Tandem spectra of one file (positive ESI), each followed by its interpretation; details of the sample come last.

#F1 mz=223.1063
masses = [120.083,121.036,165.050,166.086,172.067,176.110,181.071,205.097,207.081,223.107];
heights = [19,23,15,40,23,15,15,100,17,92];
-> Ion formula C11H15N2O3+; adduct and structure open. A better scan would help confirm this. RT = 1.0 min

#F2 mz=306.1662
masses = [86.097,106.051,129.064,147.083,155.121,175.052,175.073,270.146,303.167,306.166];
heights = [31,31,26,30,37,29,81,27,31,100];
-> Tentative composition C12H24N3O6+. A better scan would help confirm this. RT = 0.8 min

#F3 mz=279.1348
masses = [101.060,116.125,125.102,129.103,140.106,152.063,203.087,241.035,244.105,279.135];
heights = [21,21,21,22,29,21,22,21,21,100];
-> Tentative composition C14H19N2O4+. A better scan would help confirm this. RT = 0.9 min

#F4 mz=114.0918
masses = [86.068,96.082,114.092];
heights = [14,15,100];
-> Ion C6H12NO+, likely [M+H]+ of C6H11NO; structure open. A better scan would help confirm this. Confidence 0.83. RT = 0.9 min.
Assigned peaks: m/z 96.082 C6H10N+ (H2O lost); m/z 114.092 C6H12NO+ precursor
Possible structures for C6H11NO [M+H]+ (probability): 5-imino-3-methylpentan-2-one, CC(=O)C(C)CC=N 7%; 6-aminocyclohex-3-en-1-ol, NC1CC=CCC1O 3%; something else 90%

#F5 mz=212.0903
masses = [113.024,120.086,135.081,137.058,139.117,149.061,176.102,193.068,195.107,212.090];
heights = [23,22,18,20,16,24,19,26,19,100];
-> Tentative composition C8H15NNaO4+. Another ion of the same compound would help confirm this. RT = 2.0 min

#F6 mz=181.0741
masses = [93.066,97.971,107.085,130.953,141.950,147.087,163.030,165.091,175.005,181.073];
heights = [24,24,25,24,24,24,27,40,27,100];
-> Tentative composition C7H9N4O2+. A better scan would help confirm this. Some main peaks are unassigned, so the spectrum may be mixed. RT = 1.1 min

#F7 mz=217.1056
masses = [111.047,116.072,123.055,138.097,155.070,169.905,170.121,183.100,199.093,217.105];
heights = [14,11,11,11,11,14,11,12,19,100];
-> Tentative composition C10H17O5+. A better scan would help confirm this. RT = 0.9 min

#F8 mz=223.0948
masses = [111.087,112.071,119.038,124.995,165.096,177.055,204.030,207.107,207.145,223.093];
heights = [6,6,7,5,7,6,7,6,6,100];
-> Tentative composition C10H16NaO4+. A better scan would help confirm this. RT = 1.9 min

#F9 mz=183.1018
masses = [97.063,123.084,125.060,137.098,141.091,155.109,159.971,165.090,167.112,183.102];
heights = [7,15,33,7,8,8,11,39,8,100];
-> Ion formula C10H15O3+; adduct and structure open. A better scan would help confirm this. RT = 2.0 min

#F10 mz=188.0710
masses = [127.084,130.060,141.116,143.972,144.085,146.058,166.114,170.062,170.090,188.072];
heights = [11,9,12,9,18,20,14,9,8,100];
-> Ion formula C11H10NO2+; adduct and structure open. A better scan would help confirm this. RT = 1.1 min

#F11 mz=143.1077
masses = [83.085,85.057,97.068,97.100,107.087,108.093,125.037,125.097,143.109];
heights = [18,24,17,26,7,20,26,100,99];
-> Neutral losses: H2O to 125.097. Tentative formulas, best first: C8H15O2+ (65% of fragment height). Top candidate: [M+H]+ of C8H14O2. If C8H15O2+: peaks explained: 125.097 C8H13O+, 107.087 C8H11+, 97.100 C7H13+, 83.085 C6H11+. RT = 1.3 min

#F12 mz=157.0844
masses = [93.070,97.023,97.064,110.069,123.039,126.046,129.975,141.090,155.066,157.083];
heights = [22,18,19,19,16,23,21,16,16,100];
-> Tentative composition C6H14NaO3+. A better scan would help confirm this. RT = 1.0 min

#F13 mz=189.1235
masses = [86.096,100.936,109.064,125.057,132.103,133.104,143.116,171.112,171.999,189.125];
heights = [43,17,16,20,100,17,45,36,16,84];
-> [M+H]+ of C8H16N2O3; probably Gly-Leu, CC(C)CC(NC(=O)CN)C(=O)O or a near isomer. Class: Carboxylic acids and derivatives. Confidence 0.76. RT = 0.8 min.
Assigned peaks: m/z 86.096 C5H12N+ (C3H5NO3 lost); m/z 109.064 C7H9O+ (CH8N2O2 lost); m/z 132.103 C6H14NO2+ (C2H3NO lost); m/z 143.116 C7H15N2O+ (CH2O2 lost); m/z 171.112 C8H15N2O2+ (H2O lost); m/z 189.125 C8H17N2O3+ precursor
Possible structures for C8H16N2O3 [M+H]+ (probability): Gly-Leu, CC(C)CC(NC(=O)CN)C(=O)O 76%; Gly-Ile, CCC(C)C(NC(=O)CN)C(=O)O 4%; something else 20%

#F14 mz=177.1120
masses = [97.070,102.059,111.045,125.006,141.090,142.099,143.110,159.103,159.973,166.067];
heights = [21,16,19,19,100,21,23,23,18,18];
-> Tentative composition C8H17O4+. Confidence 0.64. RT = 1.0 min.
Assigned peaks: m/z 111.045 C6H7O2+ (C2H10O2 lost); m/z 141.090 C8H13O2+ (2 H2O lost); m/z 159.103 C8H15O3+ (H2O lost)

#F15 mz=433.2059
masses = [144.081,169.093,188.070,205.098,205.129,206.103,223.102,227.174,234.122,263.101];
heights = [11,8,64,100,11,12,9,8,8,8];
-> Ion C21H29N4O6+, likely [M+H]+ of C21H28N4O6; structure open. A better scan would help confirm this. Confidence 0.89. RT = 1.2 min.
Assigned peaks: m/z 144.081 C10H10N+; m/z 188.070 C11H10NO2+; m/z 205.098 C11H13N2O2+; m/z 205.129 C7H17N4O3+; m/z 223.102 C6H15N4O5+; m/z 227.174 C12H23N2O2+; m/z 234.122 C12H16N3O2+ (C9H13NO4 lost)

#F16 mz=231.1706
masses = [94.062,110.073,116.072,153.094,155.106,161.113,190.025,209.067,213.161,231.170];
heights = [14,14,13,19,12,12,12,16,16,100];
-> Tentative composition C11H23N2O3+. A better scan would help confirm this. RT = 1.7 min

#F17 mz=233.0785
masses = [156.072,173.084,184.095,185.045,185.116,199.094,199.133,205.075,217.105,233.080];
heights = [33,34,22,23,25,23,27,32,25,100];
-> Tentative composition C11H14NaO4+. Another ion of the same compound would help confirm this. Some main peaks are unassigned, so the spectrum may be mixed. RT = 2.0 min

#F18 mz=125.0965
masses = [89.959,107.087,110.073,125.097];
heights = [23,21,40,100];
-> Ion C8H13O+, likely [M+H]+ of C8H12O; structure open. Confidence 0.80. RT = 1.4 min.
Assigned peaks: m/z 107.087 C8H11+ (H2O lost); m/z 125.097 C8H13O+ precursor
Possible structures for C8H12O [M+H]+ (probability): 2,3-Dimethyl-2-cyclohexen-1-one, CC1=C(C)C(=O)CCC1 25%; 2,3,4-trimethylcyclopent-3-en-1-one, CC1=C(C)C(C)C(=O)C1 7%; 2,2,3-trimethyl-5-methylidenefuran, C=C1C=C(C)C(C)(C)O1 6%; something else 62%

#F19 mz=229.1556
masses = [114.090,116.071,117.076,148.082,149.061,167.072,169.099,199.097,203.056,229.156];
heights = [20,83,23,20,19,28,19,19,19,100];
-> Tentative composition C11H21N2O3+. A better scan would help confirm this. RT = 1.6 min

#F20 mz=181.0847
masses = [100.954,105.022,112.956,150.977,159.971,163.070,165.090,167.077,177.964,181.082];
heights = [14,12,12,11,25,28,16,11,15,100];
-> Tentative composition C8H14NaO3+. Another ion of the same compound would help confirm this. RT = 1.7 min

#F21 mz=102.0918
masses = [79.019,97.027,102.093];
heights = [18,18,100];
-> Tentative composition C5H12NO+. May be an in-source fragment. RT = 1.2 min

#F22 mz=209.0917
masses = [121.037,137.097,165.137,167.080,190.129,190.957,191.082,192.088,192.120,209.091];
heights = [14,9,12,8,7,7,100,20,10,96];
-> Neutral losses: H2O to 191.082. Tentative formulas, best first: C10H13N2O3+ (44% of fragment height). Top candidate: [M+H]+ of C10H12N2O3. If C10H13N2O3+: main product ions: 191.082 C10H11N2O2+, 167.080 C8H11N2O2+, 137.097 C9H13O+. RT = 0.8 min

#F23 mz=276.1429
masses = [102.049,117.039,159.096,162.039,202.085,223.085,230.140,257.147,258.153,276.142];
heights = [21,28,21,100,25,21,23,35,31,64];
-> Neutral losses: CH2O2 to 230.140. RT = 2.0 min

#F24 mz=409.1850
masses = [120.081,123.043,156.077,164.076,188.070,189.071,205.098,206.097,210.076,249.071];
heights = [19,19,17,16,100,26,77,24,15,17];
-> Tentative composition C22H25N4O4+. A better scan would help confirm this. Confidence 0.88. RT = 1.3 min.
Assigned peaks: m/z 120.081 C8H10N+; m/z 123.043 C7H7O2+; m/z 156.077 C6H10N3O2+; m/z 188.070 C11H10NO2+; m/z 205.098 C11H13N2O2+; m/z 206.097 C15H12N+; m/z 210.076 C10H12NO4+ (C12H13N3 lost)

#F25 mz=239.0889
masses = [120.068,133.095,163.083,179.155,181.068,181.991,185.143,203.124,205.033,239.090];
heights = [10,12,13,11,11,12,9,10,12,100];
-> Tentative composition C10H16NaO5+. Another ion of the same compound would help confirm this. RT = 1.0 min

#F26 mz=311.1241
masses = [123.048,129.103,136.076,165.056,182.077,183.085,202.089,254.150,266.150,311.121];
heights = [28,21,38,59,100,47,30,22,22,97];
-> [M+H]+ of C14H18N2O6; probably Glutamyltyrosine, NC(CCC(=O)NC(Cc1ccc(O)cc1)C(=O)O)C(=O)O or a near isomer. Class: Carboxylic acids and derivatives. Confidence 0.75. RT = 0.8 min.
Assigned peaks: m/z 129.103 C6H13N2O+ (C8H6O5 lost); m/z 136.076 C8H10NO+ (C6H9NO5 lost); m/z 165.056 C9H9O3+ (C5H10N2O3 lost); m/z 183.085 C6H15O6+ (C8H4N2 lost); m/z 311.121 C14H19N2O6+ precursor
Possible structures for C14H18N2O6 [M+H]+ (probability): Glutamyltyrosine, NC(CCC(=O)NC(Cc1ccc(O)cc1)C(=O)O)C(=O)O 43%; alpha-Glutamyl-Tyrosine, NC(CCC(=O)O)C(=O)NC(Cc1ccc(O)cc1)C(=O)O 10%; something else 47%

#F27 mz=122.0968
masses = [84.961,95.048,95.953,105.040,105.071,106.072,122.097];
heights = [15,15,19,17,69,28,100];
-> Ion formula C8H12N+; adduct and structure open. A better scan would help confirm this. RT = 0.9 min

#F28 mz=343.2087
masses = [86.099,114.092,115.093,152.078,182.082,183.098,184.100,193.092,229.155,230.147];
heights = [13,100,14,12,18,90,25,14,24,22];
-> Ion formula C16H32NaO6+; adduct and structure open. A better scan would help confirm this. Some main peaks are unassigned, so the spectrum may be mixed. RT = 1.4 min

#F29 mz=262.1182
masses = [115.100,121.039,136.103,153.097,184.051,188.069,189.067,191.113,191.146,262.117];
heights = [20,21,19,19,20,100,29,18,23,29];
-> Tentative composition C13H16N3O3+. A better scan would help confirm this. RT = 2.0 min

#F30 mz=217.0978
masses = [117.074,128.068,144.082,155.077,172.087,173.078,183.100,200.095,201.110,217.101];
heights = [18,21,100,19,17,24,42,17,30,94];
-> Unknown. RT = 1.9 min

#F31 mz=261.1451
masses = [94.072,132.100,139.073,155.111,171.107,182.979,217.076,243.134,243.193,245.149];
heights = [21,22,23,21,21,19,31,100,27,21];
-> Ion formula C11H21N2O5+; adduct and structure open. A better scan would help confirm this. Some main peaks are unassigned, so the spectrum may be mixed. RT = 0.9 min

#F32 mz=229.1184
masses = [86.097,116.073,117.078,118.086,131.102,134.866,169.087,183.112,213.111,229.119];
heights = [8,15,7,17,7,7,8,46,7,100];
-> Tentative composition C10H17N2O4+. Class: Carboxylic acids and derivatives. Confidence 0.58. RT = 1.2 min.
Assigned peaks: m/z 86.097 C5H12N+ (C5H5NO4 lost); m/z 118.086 C5H12NO2+ (C5H5NO2 lost); m/z 169.087 C9H13O3+ (CH4N2O lost); m/z 183.112 C9H15N2O2+ (CH2O2 lost); m/z 229.119 C10H17N2O4+ precursor
Possible structures for C10H16N2O4 [M+H]+ (probability): Pyroglutamylvaline, CC(C)C(NC(=O)C1CCC(=O)N1)C(=O)O 14%; something else 86%

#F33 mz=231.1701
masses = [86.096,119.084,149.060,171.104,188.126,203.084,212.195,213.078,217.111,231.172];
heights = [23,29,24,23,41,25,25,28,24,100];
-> Tentative composition C11H23N2O3+. A better scan would help confirm this. RT = 1.2 min

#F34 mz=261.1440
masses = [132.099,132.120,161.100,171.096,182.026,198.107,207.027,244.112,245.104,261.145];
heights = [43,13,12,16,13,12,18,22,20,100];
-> Tentative composition C11H21N2O5+. A better scan would help confirm this. RT = 1.3 min

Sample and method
Sample origin: Homo sapiens
MS platform: maXis
Clinical group: healthy
Material: skin swab, chest
Time: Week 10
Method: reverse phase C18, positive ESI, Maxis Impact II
Title: Lululemon clothes study
MassIVE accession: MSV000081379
